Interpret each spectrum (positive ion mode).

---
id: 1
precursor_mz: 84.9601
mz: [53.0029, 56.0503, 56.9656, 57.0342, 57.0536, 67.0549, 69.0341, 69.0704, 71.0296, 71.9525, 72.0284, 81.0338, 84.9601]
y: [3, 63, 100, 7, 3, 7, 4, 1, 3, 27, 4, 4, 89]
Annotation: Mass differences fit CO to 56.9656. Formula: undetermined. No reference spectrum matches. Retention time: 73 s. Collision energy 30.

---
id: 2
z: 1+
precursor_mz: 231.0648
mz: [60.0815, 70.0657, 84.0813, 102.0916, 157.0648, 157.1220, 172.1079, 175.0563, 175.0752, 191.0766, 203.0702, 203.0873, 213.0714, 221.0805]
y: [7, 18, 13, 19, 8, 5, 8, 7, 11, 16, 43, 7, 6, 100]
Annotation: Mass differences fit CO to 203.0702. Small ions: 102.0916 C5H12NO+, 84.0813 C5H10N+, 70.0657 C4H8N+, 60.0815 C3H10N+. Commonly read as 70.0657 (proline immonium), though other structures fit. Formula: undetermined. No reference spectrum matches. Retention time: 77 s. Collision energy 30.

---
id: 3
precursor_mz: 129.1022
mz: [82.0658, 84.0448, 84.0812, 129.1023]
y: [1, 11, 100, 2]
label: [null, "C4H6NO+ loss of C2H7N", "C5H10N+ loss of CH3NO", "C6H13N2O+ (precursor)"]
Annotation: Ion C6H13N2O+, likely [M+H]+ of C6H12N2O; structure open. Confidence 0.70. Retention time: 78 s. Collision energy 30.
Structure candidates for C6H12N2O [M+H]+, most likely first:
  5-(dimethylamino)pyrrolidin-2-one, CN(C)C1CCC(=O)N1, p=0.08
  NC1CCCCNC1=O, p=0.06
  something else, p=0.86

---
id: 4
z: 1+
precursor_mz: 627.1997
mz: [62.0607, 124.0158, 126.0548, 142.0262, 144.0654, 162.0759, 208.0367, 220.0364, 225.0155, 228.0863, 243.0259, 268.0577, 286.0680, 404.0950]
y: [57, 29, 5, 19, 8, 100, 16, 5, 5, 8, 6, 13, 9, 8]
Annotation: Candidate ion formulas, none certain: C20H40N2O18P+ (score 0.79, explains 97%). Under C20H40N2O18P+: assigned ions: 404.0950 C12H23NO12P+, 286.0680 C8H17NO8P+, 268.0577 C8H15NO7P+, 228.0863 C10H14NO5+, 220.0364 C7H11NO5P+, 208.0367 C6H11NO5P+, 162.0759 C6H12NO4+, 144.0654 C6H10NO3+, 142.0262 C2H9NO4P+, 126.0548 C6H8NO2+, 124.0158 C2H7NO3P+, 62.0607 C2H8NO+. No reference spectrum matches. Retention time: 76 s. Collision energy 30.

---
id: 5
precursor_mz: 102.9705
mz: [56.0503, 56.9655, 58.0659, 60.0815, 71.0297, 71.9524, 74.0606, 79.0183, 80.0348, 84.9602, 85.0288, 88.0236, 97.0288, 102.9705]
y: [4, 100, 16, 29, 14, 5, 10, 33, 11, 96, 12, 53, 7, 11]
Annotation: Likely calcium adduct ion: CaC2H2NNa+. Confidence 0.53. Retention time: 72 s. Collision energy 30.

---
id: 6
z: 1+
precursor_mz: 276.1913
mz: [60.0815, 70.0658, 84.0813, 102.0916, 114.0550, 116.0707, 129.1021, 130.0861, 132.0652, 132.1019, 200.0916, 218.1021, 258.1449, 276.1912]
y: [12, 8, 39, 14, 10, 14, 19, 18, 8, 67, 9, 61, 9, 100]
label: ["C3H10N+", "C4H8N+", "C5H10N+ loss of C7H16N2O4", "C5H12NO+ loss of C7H14N2O3", "C5H8NO2+ loss of C7H18N2O2", "C5H10NO2+ loss of C7H16N2O2", "C6H13N2O+ loss of C6H13NO3", "C6H12NO2+ loss of C6H14N2O2", "C5H10NO3+ loss of C7H16N2O", "C6H14NO2+ loss of C6H12N2O2", null, null, null, "C12H26N3O4+ (precursor)"]
Annotation: Tentative composition C12H26N3O4+. Likely class: Carboxylic acids and derivatives. Confidence 0.79. Retention time: 77 s. Collision energy 30.

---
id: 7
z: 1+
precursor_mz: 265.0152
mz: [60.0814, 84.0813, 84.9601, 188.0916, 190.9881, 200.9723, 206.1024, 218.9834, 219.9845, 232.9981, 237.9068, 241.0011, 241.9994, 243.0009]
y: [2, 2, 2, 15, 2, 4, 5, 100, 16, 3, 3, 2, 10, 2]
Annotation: Likely inorganic or metal-containing ion. Confidence 0.80. Retention time: 74 s. Collision energy 30.

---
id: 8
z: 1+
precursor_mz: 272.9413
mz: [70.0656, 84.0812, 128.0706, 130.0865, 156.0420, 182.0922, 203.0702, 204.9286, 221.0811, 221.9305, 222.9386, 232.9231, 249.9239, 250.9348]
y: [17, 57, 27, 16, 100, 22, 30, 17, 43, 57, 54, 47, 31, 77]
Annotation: Likely inorganic or metal-containing ion. A better scan would help confirm this. Confidence 0.78. Retention time: 75 s. Collision energy 30.

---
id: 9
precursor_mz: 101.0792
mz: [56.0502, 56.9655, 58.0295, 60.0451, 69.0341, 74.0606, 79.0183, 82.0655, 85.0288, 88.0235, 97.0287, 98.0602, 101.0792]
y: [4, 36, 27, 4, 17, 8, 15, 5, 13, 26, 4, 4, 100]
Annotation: Formula: undetermined. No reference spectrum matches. The spectrum may be mixed. Retention time: 74 s. Collision energy 30.

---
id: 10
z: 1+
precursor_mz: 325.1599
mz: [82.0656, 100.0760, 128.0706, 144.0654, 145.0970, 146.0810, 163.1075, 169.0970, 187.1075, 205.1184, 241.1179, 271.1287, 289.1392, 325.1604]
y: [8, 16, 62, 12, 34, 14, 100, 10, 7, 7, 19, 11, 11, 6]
label: ["C5H8N+", "C5H10NO+", "C6H10NO2+ loss of C6H15NO6", "C6H10NO3+ loss of C6H15NO5", "C6H13N2O2+ loss of C6H12O6", "C6H12NO3+ loss of C6H13NO5", "C6H15N2O3+ loss of C6H10O5", "C8H13N2O2+ loss of C4H12O6", "C8H15N2O3+ loss of C4H10O5", "C8H17N2O4+ loss of C4H8O4", "C11H17N2O4+ loss of CH8O4", "C12H19N2O5+ loss of 3 H2O", "C12H21N2O6+ loss of 2 H2O", "C12H25N2O8+ (precursor)"]
Annotation: [M+H]+ of C12H24N2O8; probably 5-(beta-galactosyloxy)-lysine, NCC(CCC(N)C(=O)O)OC1OC(CO)C(O)C(O)C1O or a near isomer. Likely class: Fatty Acyls. Confidence 0.72. Retention time: 76 s. Collision energy 30.
Structure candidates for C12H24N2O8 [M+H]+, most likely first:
  5-(beta-galactosyloxy)-lysine, NCC(CCC(N)C(=O)O)OC1OC(CO)C(O)C(O)C1O, p=0.72
  Galactosylhydroxylysine, NCCCCC(C(=O)O)N(O)C1OC(CO)C(O)C(O)C1O, p=0.04
  something else, p=0.24

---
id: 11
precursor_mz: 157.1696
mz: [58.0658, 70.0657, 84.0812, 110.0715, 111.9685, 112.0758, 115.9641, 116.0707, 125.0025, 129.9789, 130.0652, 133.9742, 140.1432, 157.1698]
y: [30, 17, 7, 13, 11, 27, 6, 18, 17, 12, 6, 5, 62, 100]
label: ["C3H8N+ loss of C6H13N", "C4H8N+ loss of C5H13N", "C5H10N+ loss of C4H11N", null, null, null, null, null, null, null, null, null, "C9H18N+ loss of NH3", "C9H21N2+ (precursor)"]
Annotation: Ion C9H21N2+, likely [M+H]+ of C9H20N2; structure open. Confidence 0.82. Retention time: 76 s. Collision energy 30.

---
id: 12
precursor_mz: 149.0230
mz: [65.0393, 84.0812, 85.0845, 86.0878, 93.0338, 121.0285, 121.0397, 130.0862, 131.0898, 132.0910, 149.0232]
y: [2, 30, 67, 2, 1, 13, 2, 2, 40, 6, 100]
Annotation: Mass differences fit CO to 121.0285. Formula: undetermined. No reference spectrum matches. Retention time: 78 s. Collision energy 30.

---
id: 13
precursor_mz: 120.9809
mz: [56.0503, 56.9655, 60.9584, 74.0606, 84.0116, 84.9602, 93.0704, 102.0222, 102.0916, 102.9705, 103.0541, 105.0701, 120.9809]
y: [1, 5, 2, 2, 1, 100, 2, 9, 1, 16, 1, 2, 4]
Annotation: Likely inorganic or metal-containing ion. Confidence 0.80. Retention time: 73 s. Collision energy 30.

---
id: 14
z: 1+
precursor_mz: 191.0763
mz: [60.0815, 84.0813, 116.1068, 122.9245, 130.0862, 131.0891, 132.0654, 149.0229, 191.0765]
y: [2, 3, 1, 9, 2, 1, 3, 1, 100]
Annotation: Formula: undetermined. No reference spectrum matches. Retention time: 79 s. Collision energy 30.

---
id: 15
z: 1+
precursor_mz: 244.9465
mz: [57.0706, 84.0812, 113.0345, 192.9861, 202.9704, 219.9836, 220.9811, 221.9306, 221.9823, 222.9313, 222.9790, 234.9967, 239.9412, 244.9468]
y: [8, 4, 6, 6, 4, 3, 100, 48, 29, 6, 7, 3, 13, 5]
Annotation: Likely inorganic or metal-containing ion. Confidence 0.80. Retention time: 73 s. Collision energy 30.

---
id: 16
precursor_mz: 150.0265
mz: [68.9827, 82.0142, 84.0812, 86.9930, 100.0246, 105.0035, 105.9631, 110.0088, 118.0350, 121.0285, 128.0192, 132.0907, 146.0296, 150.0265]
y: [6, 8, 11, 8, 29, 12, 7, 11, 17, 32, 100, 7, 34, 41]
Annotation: Formula: undetermined. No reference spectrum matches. The spectrum may be mixed. Retention time: 75 s. Collision energy 30.

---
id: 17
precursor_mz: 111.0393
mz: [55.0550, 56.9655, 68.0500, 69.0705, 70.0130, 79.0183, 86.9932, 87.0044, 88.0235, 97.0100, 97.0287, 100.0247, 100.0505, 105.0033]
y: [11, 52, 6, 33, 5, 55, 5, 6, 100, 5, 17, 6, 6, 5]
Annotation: Formula: undetermined. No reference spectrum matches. Retention time: 72 s. Collision energy 30.

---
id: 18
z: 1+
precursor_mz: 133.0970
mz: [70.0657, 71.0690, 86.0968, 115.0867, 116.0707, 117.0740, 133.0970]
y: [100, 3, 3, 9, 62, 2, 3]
label: ["C4H8N+ loss of CH5NO2", null, null, "C5H11N2O+ loss of H2O", "C5H10NO2+ loss of NH3", null, "C5H13N2O2+ (precursor)"]
Annotation: Likely Ornithine, NCCCC(N)C(=O)O (C5H12N2O2, [M+H]+). Likely class: Carboxylic acids and derivatives. Confidence 0.83. Retention time: 76 s. Collision energy 30.
Structure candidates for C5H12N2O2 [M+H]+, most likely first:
  Ornithine, NCCCC(N)C(=O)O, p=0.83
  something else, p=0.17

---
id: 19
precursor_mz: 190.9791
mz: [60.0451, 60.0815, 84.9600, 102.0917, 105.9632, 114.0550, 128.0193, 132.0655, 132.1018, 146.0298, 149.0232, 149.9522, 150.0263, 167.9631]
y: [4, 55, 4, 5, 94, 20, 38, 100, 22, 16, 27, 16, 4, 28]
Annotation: Formula: undetermined. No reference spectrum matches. The spectrum may be mixed. Retention time: 74 s. Collision energy 30.

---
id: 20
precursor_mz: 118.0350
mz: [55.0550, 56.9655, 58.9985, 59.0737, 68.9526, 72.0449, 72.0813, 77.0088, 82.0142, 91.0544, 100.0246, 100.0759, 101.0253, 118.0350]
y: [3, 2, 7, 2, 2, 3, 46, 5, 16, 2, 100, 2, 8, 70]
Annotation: Likely magnesium adduct ion: MgC2H8NO3+. Confidence 0.90. The spectrum may be mixed. Retention time: 73 s. Collision energy 30.

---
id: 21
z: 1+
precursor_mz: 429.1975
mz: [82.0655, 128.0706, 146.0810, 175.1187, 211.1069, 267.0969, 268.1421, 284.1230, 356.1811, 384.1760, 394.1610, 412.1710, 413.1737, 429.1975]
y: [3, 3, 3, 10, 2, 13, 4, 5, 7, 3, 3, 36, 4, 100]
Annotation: Mass differences fit NH3 to 412.1710. Small ions: 146.0810 C6H12NO3+, 128.0706 C6H10NO2+, 82.0655 C5H8N+. Formula: undetermined. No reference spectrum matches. Retention time: 75 s. Collision energy 30.

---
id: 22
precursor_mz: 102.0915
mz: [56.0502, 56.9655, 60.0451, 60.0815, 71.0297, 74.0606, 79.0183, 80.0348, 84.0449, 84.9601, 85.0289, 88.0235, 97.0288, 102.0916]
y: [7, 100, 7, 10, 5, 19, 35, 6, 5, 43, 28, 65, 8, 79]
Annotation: Tentative composition C5H12NO+. Some main peaks are unassigned, so the spectrum may be mixed. The spectrum may be mixed. Retention time: 74 s. Collision energy 30.

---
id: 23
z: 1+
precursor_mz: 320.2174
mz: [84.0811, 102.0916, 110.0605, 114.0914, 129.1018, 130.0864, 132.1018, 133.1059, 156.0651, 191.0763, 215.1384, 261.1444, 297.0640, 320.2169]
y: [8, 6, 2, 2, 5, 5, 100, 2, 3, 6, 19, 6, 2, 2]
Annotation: Small ions: 132.1018 C6H14NO2+, 130.0864 C6H12NO2+, 102.0916 C5H12NO+, 84.0811 C5H10N+. Candidate ion formulas, none certain: C14H30N3O5+ (score 0.48, explains 62%). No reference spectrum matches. Retention time: 77 s. Collision energy 30.

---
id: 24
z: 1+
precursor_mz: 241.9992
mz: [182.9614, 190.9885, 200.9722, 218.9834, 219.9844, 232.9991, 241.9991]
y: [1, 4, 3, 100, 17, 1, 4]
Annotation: Likely inorganic or metal-containing ion. Confidence 0.80. Retention time: 72 s. Collision energy 30.

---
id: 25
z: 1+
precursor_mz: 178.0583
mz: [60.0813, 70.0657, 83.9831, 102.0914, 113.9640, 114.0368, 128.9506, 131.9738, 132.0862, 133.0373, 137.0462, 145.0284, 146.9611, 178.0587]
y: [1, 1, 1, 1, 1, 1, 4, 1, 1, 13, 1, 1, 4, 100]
label: [null, "C4H8N+ loss of C2HN2NaO2", null, null, null, null, null, null, null, "C5H6N2NaO+ loss of CH3NO", null, null, null, "C6H9N3NaO2+ (precursor)"]
Annotation: Tentatively histidine, NC(Cc1c[nH]cn1)C(=O)O or a related isomer (C6H9N3O2, [M+Na]+). Likely class: Carboxylic acids and derivatives. Confidence 0.51. Retention time: 79 s. Collision energy 30.
Structure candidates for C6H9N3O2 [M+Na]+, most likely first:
  histidine, NC(Cc1c[nH]cn1)C(=O)O, p=0.45
  NC(Cc1cn2n1C2)C(=O)O, p=0.03
  something else, p=0.52

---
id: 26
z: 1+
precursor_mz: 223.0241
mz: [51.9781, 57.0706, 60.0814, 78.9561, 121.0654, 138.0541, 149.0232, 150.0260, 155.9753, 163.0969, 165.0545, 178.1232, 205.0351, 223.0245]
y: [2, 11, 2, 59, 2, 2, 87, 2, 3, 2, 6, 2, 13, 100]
label: [null, null, null, null, null, null, "C8H5O3+ loss of C2H2O3", null, null, null, null, null, null, "C10H7O6+ (precursor)"]
Annotation: Tentative composition C10H7O6+. Confidence 0.77. Retention time: 79 s. Collision energy 30.

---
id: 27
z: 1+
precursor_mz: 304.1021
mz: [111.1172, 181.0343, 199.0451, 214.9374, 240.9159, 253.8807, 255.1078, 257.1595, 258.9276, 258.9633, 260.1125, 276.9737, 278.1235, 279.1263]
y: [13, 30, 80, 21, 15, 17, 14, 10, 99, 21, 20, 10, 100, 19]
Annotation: Mass differences fit CO2 to 260.1125. Formula: undetermined. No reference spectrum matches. Retention time: 73 s. Collision energy 30.

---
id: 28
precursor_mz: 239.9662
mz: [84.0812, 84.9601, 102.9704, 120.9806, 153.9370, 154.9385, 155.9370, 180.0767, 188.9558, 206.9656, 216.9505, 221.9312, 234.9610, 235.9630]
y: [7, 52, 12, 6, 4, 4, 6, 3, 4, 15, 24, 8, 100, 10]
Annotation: Likely inorganic or metal-containing ion. Confidence 0.80. Retention time: 73 s. Collision energy 30.

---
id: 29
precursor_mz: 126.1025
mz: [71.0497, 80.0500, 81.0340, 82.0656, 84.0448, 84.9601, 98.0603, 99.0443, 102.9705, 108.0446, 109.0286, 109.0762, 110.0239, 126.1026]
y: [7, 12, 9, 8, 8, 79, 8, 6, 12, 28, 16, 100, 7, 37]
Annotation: Ion C6H12N3+, likely [M+H]+ of C6H11N3; structure open. The spectrum may be mixed. Retention time: 75 s. Collision energy 30.

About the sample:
Organism or sample type: Mus musculus
Mass spectrometer: Thermo Q Exactive Orbitrap
Sample metadata: treatment: sham surgery; material: kidney; method: positive mode; time: day 21 after surgery; strain: C57BL/6
Project: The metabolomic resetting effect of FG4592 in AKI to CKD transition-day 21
